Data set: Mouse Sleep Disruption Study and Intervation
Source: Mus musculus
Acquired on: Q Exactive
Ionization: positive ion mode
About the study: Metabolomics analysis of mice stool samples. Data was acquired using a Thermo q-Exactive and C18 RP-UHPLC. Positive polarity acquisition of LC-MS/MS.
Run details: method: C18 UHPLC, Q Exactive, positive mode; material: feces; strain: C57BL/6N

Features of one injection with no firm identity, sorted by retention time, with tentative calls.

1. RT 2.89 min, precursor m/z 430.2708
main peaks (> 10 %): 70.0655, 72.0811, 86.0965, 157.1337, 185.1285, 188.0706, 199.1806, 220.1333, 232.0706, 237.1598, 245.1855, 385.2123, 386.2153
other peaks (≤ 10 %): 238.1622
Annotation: Losses from the precursor: C2H7N to 385.2123. Low-mass fragments fit 86.0965 C5H12N+, 72.0811 C4H10N+, 70.0655 C4H8N+. Often a marker: 86.0965 (leucine or isoleucine immonium), 70.0655 (proline immonium); isomers are possible.

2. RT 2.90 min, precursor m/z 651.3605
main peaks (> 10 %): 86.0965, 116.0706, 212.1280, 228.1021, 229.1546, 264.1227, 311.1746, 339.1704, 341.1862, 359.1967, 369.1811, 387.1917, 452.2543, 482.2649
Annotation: Tentative composition C32H51N4O10+.
Fragment ions: 387.1917 = C21H27N2O5+; 369.1811 = C21H25N2O4+; 359.1967 = C20H27N2O4+; 341.1862 = C20H25N2O3+; 339.1704 = C20H23N2O3+; 311.1746 = C19H23N2O2+; 264.1227 = C14H18NO4+; 229.1546 = C11H21N2O3+; 228.1021 = C14H14NO2+; 212.1280 = C11H18NO3+; 116.0706 = C5H10NO2+; 86.0965 = C5H12N+

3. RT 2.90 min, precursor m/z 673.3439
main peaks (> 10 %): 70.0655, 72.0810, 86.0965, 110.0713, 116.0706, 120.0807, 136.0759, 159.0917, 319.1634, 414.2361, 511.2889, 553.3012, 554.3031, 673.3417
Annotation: Tentative composition C32H50N4NaO10+.
Fragment ions: 673.3417 = precursor; 554.3031 = C25H45N3NaO9+; 511.2889 = C26H40N4NaO5+; 159.0917 = C10H11N2+; 136.0759 = C8H10NO+; 116.0706 = C5H10NO2+; 110.0713 = C5H8N3+; 86.0965 = C5H12N+; 72.0810 = C4H10N+; 70.0655 = C4H8N+

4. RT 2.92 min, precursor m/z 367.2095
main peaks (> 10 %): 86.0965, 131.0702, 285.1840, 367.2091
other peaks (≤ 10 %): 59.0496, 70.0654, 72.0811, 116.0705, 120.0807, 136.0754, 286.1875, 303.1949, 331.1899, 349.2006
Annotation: Losses from the precursor: H2O to 349.2006, 2 H2O to 331.1899, CH2O2 + H2O to 303.1949. Low-mass fragments fit 116.0705 C5H10NO2+, 86.0965 C5H12N+, 72.0811 C4H10N+, 70.0654 C4H8N+, 59.0496 C3H7O+. Often a marker: 86.0965 (leucine or isoleucine immonium), 70.0654 (proline immonium); isomers are possible.

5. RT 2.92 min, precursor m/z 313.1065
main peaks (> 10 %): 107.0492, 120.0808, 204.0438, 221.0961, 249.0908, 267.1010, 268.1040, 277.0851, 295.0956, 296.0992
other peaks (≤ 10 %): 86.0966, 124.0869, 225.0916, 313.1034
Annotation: Losses from the precursor: H2O to 295.0956, 2 H2O to 277.0851, CH2O2 to 267.1010, CH2O2 + H2O to 249.0908. Low-mass fragments fit 86.0966 C5H12N+. Ranked ion formulas (unconfirmed): C10H21N2O7S+ 0.17. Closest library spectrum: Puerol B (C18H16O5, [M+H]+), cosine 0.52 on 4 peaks; too weak to name it.

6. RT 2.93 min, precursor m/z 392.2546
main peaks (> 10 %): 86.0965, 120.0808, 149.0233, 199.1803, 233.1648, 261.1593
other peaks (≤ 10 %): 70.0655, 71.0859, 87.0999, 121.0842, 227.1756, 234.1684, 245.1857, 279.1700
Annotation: Tentatively Leu-Phe-Ile, CCC(C)C(NC(=O)C(Cc1ccccc1)NC(=O)C(N)CC(C)C)C(=O)O or a related isomer (C21H33N3O4, [M+H]+).
Structure candidates for C21H33N3O4 [M+H]+, most likely first: 9% Ile-Phe-Ile, CCC(C)C(N)C(=O)NC(Cc1ccccc1)C(=O)NC(C(=O)O)C(C)CC; 7% Leu-Phe-Ile, CCC(C)C(NC(=O)C(Cc1ccccc1)NC(=O)C(N)CC(C)C)C(=O)O; 5% Leu-Phe-Leu, CC(C)CC(N)C(=O)NC(Cc1ccccc1)C(=O)NC(CC(C)C)C(=O)O; 3% Ile-Phe-Leu, CCC(C)C(N)C(=O)NC(Cc1ccccc1)C(=O)NC(CC(C)C)C(=O)O; 76% not listed
Fragment ions: 261.1593 = C15H21N2O2+; 245.1857 = C12H25N2O3+; 233.1648 = C14H21N2O+; 227.1756 = C12H23N2O2+; 199.1803 = C11H23N2O+; 149.0233 = C8H5O3+; 86.0965 = C5H12N+; 71.0859 = C5H11+; 70.0655 = C4H8N+

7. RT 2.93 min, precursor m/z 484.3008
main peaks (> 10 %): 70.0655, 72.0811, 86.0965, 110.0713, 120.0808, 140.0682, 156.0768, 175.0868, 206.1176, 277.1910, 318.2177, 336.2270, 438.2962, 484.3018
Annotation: Tentative composition C24H42N3O7+. A better scan would help confirm this.
Fragment ions: 484.3018 = precursor; 438.2962 = C23H40N3O5+ loss of CH2O2; 336.2270 = C18H30N3O3+; 318.2177 = C18H28N3O2+; 277.1910 = C16H25N2O2+; 206.1176 = C12H16NO2+; 175.0868 = C10H11N2O+; 156.0768 = C6H10N3O2+; 110.0713 = C5H8N3+; 86.0965 = C5H12N+; 72.0811 = C4H10N+; 70.0655 = C4H8N+

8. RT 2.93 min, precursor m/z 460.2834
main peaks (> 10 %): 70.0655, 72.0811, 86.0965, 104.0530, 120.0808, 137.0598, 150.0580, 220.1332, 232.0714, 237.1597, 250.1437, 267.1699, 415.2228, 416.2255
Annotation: Low-mass fragments fit 86.0965 C5H12N+, 72.0811 C4H10N+, 70.0655 C4H8N+. Often a marker: 86.0965 (leucine or isoleucine immonium), 70.0655 (proline immonium); isomers are possible.

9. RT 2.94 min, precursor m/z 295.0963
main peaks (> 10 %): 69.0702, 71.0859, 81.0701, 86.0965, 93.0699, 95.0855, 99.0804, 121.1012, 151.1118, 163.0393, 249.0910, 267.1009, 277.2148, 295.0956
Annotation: Losses from the precursor: CO to 267.1009, CH2O2 to 249.0910. Low-mass fragments fit 121.1012 C9H13+, 95.0855 C7H11+, 93.0699 C7H9+, 86.0965 C5H12N+, 81.0701 C6H9+, 71.0859 C5H11+, 69.0702 C5H9+. Often a marker: 86.0965 (leucine or isoleucine immonium); isomers are possible.

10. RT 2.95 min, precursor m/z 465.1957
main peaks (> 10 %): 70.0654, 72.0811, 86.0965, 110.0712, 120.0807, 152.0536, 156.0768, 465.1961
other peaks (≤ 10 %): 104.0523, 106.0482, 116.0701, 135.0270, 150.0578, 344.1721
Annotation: Low-mass fragments fit 116.0701 C5H10NO2+, 86.0965 C5H12N+, 72.0811 C4H10N+, 70.0654 C4H8N+. Often a marker: 86.0965 (leucine or isoleucine immonium), 70.0654 (proline immonium); isomers are possible. Ranked ion formulas (unconfirmed): C25H29N4O3S+ 0.14.

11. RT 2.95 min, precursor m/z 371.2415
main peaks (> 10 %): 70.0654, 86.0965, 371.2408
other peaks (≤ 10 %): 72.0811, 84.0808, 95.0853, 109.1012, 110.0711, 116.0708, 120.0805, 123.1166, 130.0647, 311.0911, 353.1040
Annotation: Low-mass fragments fit 130.0647 C9H8N+, 123.1166 C9H15+, 116.0708 C5H10NO2+, 110.0711 C5H8N3+, 109.1012 C8H13+, 95.0853 C7H11+, 86.0965 C5H12N+, 84.0808 C5H10N+, 72.0811 C4H10N+, 70.0654 C4H8N+. Often a marker: 86.0965 (leucine or isoleucine immonium), 70.0654 (proline immonium); isomers are possible.

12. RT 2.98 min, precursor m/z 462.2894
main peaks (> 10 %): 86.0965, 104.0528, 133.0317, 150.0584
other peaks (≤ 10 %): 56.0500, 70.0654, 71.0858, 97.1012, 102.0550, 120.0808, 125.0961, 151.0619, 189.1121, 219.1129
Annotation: Tentative composition C23H44NO6S+.
Fragment ions: 189.1121 = C9H17O4+; 150.0584 = C5H12NO2S+; 133.0317 = C5H9O2S+; 125.0961 = C8H13O+; 104.0528 = C4H10NS+; 102.0550 = C4H8NO2+; 97.1012 = C7H13+; 86.0965 = C5H12N+; 70.0654 = C4H8N+; 56.0500 = C3H6N+

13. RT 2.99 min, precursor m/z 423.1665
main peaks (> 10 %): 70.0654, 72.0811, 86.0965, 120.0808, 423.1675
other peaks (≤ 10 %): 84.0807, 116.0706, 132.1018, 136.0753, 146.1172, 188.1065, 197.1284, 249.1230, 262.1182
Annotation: Tentative composition C22H28KN2O4+. This ion alone may not settle the call.
Fragment ions: 423.1675 = precursor; 249.1230 = C13H17N2O3+; 197.1284 = C10H17N2O2+; 188.1065 = C12H14NO+; 146.1172 = C7H16NO2+; 136.0753 = C8H10NO+; 132.1018 = C6H14NO2+; 116.0706 = C5H10NO2+; 86.0965 = C5H12N+; 84.0807 = C5H10N+; 72.0811 = C4H10N+; 70.0654 = C4H8N+

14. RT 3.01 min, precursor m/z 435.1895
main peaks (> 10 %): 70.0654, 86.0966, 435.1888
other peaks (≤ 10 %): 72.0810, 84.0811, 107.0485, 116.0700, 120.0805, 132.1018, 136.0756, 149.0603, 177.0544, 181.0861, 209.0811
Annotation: C23H28N2NaO5+; most likely C23H28N2O5 as [M+Na]+. No structure assigned. Likely class: Cinnamic acids and derivatives. This ion alone may not settle the call.
Fragment ions: 435.1888 = precursor; 209.0811 = C11H13O4+; 181.0861 = C10H13O3+; 177.0544 = C10H9O3+; 149.0603 = C9H9O2+; 136.0756 = C8H10NO+; 132.1018 = C6H14NO2+; 116.0700 = C5H10NO2+; 107.0485 = C7H7O+; 86.0966 = C5H12N+; 84.0811 = C5H10N+; 72.0810 = C4H10N+; 70.0654 = C4H8N+

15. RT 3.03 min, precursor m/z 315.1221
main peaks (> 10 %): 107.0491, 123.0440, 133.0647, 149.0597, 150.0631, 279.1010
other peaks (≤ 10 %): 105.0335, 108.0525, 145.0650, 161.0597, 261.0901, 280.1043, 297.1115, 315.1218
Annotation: C18H19O5+; most likely C18H18O5 as [M+H]+. No structure assigned. Likely class: Furanoid lignans.
Structure candidates for C18H18O5 [M+H]+, most likely first: 23% 4-Hydroxyenterolactone, O=C1OCC(Cc2cccc(O)c2)C1Cc1ccc(O)c(O)c1; 20% 4'-Hydroxyenterolactone, O=C1OCC(Cc2ccc(O)c(O)c2)C1Cc1cccc(O)c1; 6% 5-Hydroxyenterolactone, O=C1OCC(Cc2cccc(O)c2)C1Cc1cc(O)cc(O)c1; 5% 2'-Hydroxyenterolactone, O=C1OCC(Cc2cccc(O)c2O)C1Cc1cccc(O)c1; 46% not listed
Fragment ions: 315.1218 = precursor; 297.1115 = C18H17O4+ loss of H2O; 279.1010 = C18H15O3+ loss of 2 H2O; 161.0597 = C10H9O2+; 149.0597 = C9H9O2+; 133.0647 = C9H9O+; 123.0440 = C7H7O2+; 107.0491 = C7H7O+

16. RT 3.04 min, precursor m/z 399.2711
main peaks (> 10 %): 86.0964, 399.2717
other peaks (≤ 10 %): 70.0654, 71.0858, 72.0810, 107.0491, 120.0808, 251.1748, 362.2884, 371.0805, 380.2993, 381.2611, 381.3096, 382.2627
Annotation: Losses from the precursor: H2O to 381.2611. Low-mass fragments fit 86.0964 C5H12N+, 72.0810 C4H10N+, 71.0858 C5H11+, 70.0654 C4H8N+. Often a marker: 86.0964 (leucine or isoleucine immonium), 70.0654 (proline immonium); isomers are possible.

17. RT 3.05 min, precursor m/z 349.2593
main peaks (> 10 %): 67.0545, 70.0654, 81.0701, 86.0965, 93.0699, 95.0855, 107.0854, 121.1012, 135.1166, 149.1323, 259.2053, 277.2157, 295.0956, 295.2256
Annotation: Low-mass fragments fit 149.1323 C11H17+, 135.1166 C10H15+, 121.1012 C9H13+, 107.0854 C8H11+, 95.0855 C7H11+, 93.0699 C7H9+, 86.0965 C5H12N+, 81.0701 C6H9+, 70.0654 C4H8N+, 67.0545 C5H7+. Often a marker: 86.0965 (leucine or isoleucine immonium), 70.0654 (proline immonium); isomers are possible. Ranked ion formulas (unconfirmed): C19H33N4O2+ 0.13.

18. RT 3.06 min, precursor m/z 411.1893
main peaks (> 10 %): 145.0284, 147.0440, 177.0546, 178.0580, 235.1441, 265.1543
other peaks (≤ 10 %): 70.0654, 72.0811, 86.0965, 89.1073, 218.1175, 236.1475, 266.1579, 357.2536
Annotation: Likely COc1cc(C=CC(=O)NCCCCNC(=O)C=Cc2ccc(O)cc2)ccc1O (C23H26N2O5, [M+H]+). Likely class: Cinnamic acids and derivatives.
Structure candidates for C23H26N2O5 [M+H]+, most likely first: 71% COc1cc(C=CC(=O)NCCCCNC(=O)C=Cc2ccc(O)cc2)ccc1O; 4% Coumaroyl feruloylputrescine, COc1cc(C=CC(=O)N(CCCCN)C(=O)C=Cc2ccc(O)cc2)ccc1O; 25% not listed
Fragment ions: 265.1543 = C14H21N2O3+; 235.1441 = C13H19N2O2+; 218.1175 = C13H16NO2+; 177.0546 = C10H9O3+ feruloyl acylium; 147.0440 = C9H7O2+ coumaroyl acylium; 145.0284 = C9H5O2+; 89.1073 = C4H13N2+; 86.0965 = C5H12N+; 72.0811 = C4H10N+; 70.0654 = C4H8N+

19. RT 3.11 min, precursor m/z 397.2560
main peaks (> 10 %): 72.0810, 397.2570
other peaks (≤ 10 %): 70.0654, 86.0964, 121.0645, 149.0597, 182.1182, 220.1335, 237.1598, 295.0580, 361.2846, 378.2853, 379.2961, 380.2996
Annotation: Low-mass fragments fit 86.0964 C5H12N+, 72.0810 C4H10N+, 70.0654 C4H8N+. Often a marker: 86.0964 (leucine or isoleucine immonium), 70.0654 (proline immonium); isomers are possible.

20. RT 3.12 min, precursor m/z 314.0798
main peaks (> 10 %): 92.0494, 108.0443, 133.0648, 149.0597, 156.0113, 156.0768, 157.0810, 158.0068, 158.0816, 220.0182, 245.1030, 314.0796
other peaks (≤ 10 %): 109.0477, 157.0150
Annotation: Ranked ion formulas (unconfirmed): C12H16N3O5S+ 0.53. If right, neutral C12H15N3O5S, [M+H]+. Assuming C12H16N3O5S+: fragments: 220.0182 C9H6N3O2S+, 158.0816 C7H12NO3+, 156.0768 C6H10N3O2+, 156.0113 C6H6NO2S+, 149.0597 C9H9O2+, 133.0648 C9H9O+, 108.0443 C6H6NO+, 92.0494 C6H6N+.

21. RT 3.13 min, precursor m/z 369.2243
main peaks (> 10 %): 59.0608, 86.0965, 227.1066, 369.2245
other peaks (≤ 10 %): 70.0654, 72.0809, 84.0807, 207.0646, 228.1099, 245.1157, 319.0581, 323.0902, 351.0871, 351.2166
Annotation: Low-mass fragments fit 86.0965 C5H12N+, 84.0807 C5H10N+, 72.0809 C4H10N+, 70.0654 C4H8N+, 59.0608 C2H7N2+. Often a marker: 86.0965 (leucine or isoleucine immonium), 84.0807 (lysine or pipecolate immonium), 70.0654 (proline immonium); isomers are possible.

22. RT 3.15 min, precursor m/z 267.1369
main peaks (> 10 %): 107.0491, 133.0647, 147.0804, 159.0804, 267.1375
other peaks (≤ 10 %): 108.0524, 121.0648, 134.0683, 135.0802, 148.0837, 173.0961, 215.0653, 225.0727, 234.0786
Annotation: C18H19O2+; most likely C18H18O2 as [M+H]+. No structure assigned.
Structure candidates for C18H18O2 [M+H]+, most likely first: 8% 4b,5,6,10b,11,12-hexahydrochrysene-2,8-diol, Oc1ccc2c(c1)CCC1c3ccc(O)cc3CCC21; 5% Oc1ccc2c(c1)CCC1(C2)Cc2ccc(O)cc2C1; 4% Oc1ccc2c(c1)CC1(CC2)Cc2ccc(O)cc2C1; 83% not listed
Fragment ions: 267.1375 = precursor; 173.0961 = C12H13O+ loss of C6H6O; 159.0804 = C11H11O+; 147.0804 = C10H11O+; 133.0647 = C9H9O+; 121.0648 = C8H9O+; 107.0491 = C7H7O+

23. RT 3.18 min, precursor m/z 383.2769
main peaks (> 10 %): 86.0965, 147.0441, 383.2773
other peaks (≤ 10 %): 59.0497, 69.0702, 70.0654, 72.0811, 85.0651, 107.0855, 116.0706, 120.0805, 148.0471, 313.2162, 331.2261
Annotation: Low-mass fragments fit 116.0706 C5H10NO2+, 107.0855 C8H11+, 86.0965 C5H12N+, 85.0651 C5H9O+, 72.0811 C4H10N+, 70.0654 C4H8N+, 69.0702 C5H9+, 59.0497 C3H7O+. Often a marker: 86.0965 (leucine or isoleucine immonium), 70.0654 (proline immonium); isomers are possible.

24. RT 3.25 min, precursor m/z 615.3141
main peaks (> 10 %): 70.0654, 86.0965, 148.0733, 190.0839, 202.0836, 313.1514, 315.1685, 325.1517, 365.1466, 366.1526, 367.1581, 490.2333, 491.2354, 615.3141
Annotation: Tentatively Urobilinogen, CCC1=C(C)C(Cc2[nH]c(Cc3[nH]c(CC4NC(=O)C(C)=C4CC)c(C)c3CCC(=O)O)c(CCC(=O)O)c2C)NC1=O (C33H44N4O6, [M+Na]+).
Structure candidates for C33H44N4O6 [M+Na]+, most likely first: 63% Urobilinogen, CCC1=C(C)C(Cc2[nH]c(Cc3[nH]c(CC4NC(=O)C(C)=C4CC)c(C)c3CCC(=O)O)c(CCC(=O)O)c2C)NC1=O; 4% CCC1=C(C)C(Cc2[nH]c(Cc3[nH]c(CC4NC(=O)C(CC)=C4C)c(C)c3CCC(=O)O)c(CCC(=O)O)c2C)NC1=O; 33% not listed
Fragment ions: 615.3141 = precursor; 491.2354 = C32H31N2O3+; 202.0836 = C10H13NNaO2+; 190.0839 = C9H13NNaO2+; 148.0733 = C7H11NNaO+; 86.0965 = C5H12N+; 70.0654 = C4H8N+

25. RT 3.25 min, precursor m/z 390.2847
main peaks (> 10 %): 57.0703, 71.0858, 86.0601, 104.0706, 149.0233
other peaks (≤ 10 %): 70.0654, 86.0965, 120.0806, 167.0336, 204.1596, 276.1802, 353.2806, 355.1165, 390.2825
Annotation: Low-mass fragments fit 104.0706 C4H10NO2+, 86.0965 C5H12N+, 86.0601 C4H8NO+, 71.0858 C5H11+, 70.0654 C4H8N+, 57.0703 C4H9+.

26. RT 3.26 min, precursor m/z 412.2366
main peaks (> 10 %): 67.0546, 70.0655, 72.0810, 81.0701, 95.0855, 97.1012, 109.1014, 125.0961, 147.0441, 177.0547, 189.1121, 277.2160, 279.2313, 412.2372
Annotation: Low-mass fragments fit 109.1014 C8H13+, 97.1012 C7H13+, 95.0855 C7H11+, 81.0701 C6H9+, 72.0810 C4H10N+, 70.0655 C4H8N+, 67.0546 C5H7+. Often a marker: 70.0655 (proline immonium); isomers are possible.

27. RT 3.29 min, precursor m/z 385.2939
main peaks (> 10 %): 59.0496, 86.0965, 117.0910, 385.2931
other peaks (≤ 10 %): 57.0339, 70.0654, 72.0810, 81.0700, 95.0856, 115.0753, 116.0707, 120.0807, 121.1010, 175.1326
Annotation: Low-mass fragments fit 86.0965 C5H12N+, 81.0700 C6H9+, 72.0810 C4H10N+, 70.0654 C4H8N+, 59.0496 C3H7O+, 57.0339 C3H5O+. Often a marker: 86.0965 (leucine or isoleucine immonium), 70.0654 (proline immonium); isomers are possible.

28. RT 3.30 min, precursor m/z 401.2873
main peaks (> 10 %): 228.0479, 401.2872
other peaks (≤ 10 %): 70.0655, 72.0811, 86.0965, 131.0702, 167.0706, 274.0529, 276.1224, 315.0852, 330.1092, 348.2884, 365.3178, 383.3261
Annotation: Low-mass fragments fit 86.0965 C5H12N+, 72.0811 C4H10N+, 70.0655 C4H8N+. Often a marker: 86.0965 (leucine or isoleucine immonium), 70.0655 (proline immonium); isomers are possible.

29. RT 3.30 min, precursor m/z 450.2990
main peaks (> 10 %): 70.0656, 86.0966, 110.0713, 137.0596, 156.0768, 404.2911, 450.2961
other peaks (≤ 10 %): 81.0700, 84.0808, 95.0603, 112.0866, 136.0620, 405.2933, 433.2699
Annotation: Tentative composition C24H40N3O5+.
Fragment ions: 450.2961 = precursor; 433.2699 = C24H37N2O5+ loss of NH3; 404.2911 = C23H38N3O3+ loss of CH2O2; 156.0768 = C6H10N3O2+; 137.0596 = C8H9O2+; 112.0866 = C5H10N3+; 110.0713 = C5H8N3+; 95.0603 = C5H7N2+; 86.0966 = C5H12N+; 84.0808 = C5H10N+; 81.0700 = C6H9+; 70.0656 = C4H8N+
